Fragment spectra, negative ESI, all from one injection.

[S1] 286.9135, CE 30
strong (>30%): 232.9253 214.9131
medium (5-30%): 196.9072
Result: Likely inorganic or metal-containing ion. RT = 585 s

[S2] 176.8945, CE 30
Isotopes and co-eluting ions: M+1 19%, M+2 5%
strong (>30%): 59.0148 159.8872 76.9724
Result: Likely inorganic or metal-containing ion. A better scan would help confirm this. RT = 420 s

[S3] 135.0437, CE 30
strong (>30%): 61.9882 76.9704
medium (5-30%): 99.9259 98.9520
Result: Tentative composition C8H7O2-. A better scan would help confirm this. Much of the strong signal is not assigned to this ion. The spectrum may be mixed. RT = 711 s

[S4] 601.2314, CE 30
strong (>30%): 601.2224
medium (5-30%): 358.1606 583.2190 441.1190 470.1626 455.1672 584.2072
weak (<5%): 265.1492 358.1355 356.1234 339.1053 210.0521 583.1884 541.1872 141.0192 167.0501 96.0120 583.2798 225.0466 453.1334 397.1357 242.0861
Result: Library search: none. Tentative formulas, best first: C29H37N4O8S- (92% of fragment height). Losses from the precursor: NH3 to 584.2072, H2O to 583.2190. RT = 432 s

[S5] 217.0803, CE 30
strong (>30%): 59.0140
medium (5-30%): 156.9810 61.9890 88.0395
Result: Tentative composition C8H13N2O5-. The spectrum may be mixed. RT = 394 s

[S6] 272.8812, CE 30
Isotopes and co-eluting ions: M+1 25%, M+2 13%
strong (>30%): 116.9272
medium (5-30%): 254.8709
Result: Likely inorganic or metal-containing ion. A better scan would help confirm this. RT = 417 s

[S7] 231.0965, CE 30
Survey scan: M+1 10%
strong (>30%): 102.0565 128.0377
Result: Likely formula C9H16N2O5 ([M-H]-, ion C9H15N2O5-). A better scan would help confirm this. RT = 399 s.
Candidates for C9H16N2O5 [M-H]-, with the chance of each: 0.33 gamma-Glutamyl-2-aminobutyric acid, CCC(NC(=O)CCC(N)C(=O)O)C(=O)O | 0.08 gamma-Glutamyl-GABA, NC(CCC(=O)NCCCC(=O)O)C(=O)O | 0.03 2-(4-aminobutanoylamino)pentanedioic acid, NCCCC(=O)NC(CCC(=O)O)C(=O)O | 0.56 other

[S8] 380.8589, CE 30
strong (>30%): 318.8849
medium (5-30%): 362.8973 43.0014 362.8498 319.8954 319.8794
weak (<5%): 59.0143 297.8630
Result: Likely inorganic or metal-containing ion. The spectrum may be mixed. RT = 600 s

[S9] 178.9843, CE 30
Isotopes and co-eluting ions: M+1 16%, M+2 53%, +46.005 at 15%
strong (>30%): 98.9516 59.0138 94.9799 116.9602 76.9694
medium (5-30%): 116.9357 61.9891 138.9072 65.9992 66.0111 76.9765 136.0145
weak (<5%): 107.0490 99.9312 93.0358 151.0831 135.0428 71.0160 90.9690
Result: Likely inorganic or metal-containing ion. RT = 700 s

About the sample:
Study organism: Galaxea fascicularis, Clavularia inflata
Instrument: ABI Sciex 6600 TripleTOF
Preparation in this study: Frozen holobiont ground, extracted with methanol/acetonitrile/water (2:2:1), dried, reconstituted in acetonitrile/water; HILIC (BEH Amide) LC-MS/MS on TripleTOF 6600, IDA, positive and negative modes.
Sample metadata: method: HILIC, negative mode; treatment: control (27 °C); material: whole coral holobiont; time: 72 h
Data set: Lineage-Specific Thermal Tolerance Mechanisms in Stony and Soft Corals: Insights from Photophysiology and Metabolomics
